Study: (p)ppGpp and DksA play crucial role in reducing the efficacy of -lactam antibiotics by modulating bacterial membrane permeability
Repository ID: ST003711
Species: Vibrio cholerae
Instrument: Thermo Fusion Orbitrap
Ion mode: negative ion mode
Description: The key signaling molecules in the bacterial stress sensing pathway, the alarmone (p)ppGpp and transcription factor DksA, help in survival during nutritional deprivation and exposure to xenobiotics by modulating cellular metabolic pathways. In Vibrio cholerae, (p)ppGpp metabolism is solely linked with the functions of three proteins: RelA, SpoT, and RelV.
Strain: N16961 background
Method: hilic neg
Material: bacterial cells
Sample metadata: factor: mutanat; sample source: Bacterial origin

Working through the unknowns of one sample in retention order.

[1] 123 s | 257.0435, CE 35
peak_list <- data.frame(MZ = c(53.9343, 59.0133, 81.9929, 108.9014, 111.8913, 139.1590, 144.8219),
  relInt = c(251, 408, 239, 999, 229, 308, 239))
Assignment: Likely inorganic or metal-containing ion. This scan alone may not settle the call.

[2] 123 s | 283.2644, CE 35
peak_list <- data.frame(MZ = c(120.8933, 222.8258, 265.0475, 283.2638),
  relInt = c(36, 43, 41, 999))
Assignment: Ion formula probably C18H35O2-.

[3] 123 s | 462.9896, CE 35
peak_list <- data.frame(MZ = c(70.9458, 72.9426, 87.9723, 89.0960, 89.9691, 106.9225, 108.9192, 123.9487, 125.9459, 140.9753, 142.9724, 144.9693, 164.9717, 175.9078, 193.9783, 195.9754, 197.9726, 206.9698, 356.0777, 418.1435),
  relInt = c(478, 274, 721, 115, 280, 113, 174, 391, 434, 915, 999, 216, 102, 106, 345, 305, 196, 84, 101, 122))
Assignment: Likely inorganic or metal-containing ion.

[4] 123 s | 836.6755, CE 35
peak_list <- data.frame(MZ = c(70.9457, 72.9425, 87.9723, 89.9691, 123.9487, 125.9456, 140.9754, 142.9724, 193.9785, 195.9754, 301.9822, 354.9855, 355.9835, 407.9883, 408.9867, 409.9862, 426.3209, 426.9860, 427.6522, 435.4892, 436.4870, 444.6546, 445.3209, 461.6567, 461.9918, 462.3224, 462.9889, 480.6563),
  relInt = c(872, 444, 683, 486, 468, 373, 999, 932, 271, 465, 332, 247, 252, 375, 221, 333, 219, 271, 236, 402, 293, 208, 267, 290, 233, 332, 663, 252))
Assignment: Likely multiply charged ion. Another ion of the same compound would help confirm this. The spectrum may be mixed.

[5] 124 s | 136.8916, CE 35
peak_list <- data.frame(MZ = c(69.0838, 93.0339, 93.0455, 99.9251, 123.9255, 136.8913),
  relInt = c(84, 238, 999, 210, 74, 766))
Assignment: Likely inorganic or metal-containing ion. This scan alone may not settle the call. The spectrum may be mixed.

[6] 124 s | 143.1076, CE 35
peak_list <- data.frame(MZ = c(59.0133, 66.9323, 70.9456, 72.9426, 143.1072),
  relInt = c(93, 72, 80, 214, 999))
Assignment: Ion formula probably C8H15O2-. The spectrum may be mixed.

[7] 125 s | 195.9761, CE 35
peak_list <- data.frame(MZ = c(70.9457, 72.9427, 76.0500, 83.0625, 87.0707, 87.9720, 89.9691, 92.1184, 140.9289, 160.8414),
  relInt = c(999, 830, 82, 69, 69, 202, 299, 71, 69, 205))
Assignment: Likely inorganic or metal-containing ion.

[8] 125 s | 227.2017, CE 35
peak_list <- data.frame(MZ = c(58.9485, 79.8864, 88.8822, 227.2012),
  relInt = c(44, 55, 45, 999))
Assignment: Ion formula probably C14H27O2-.
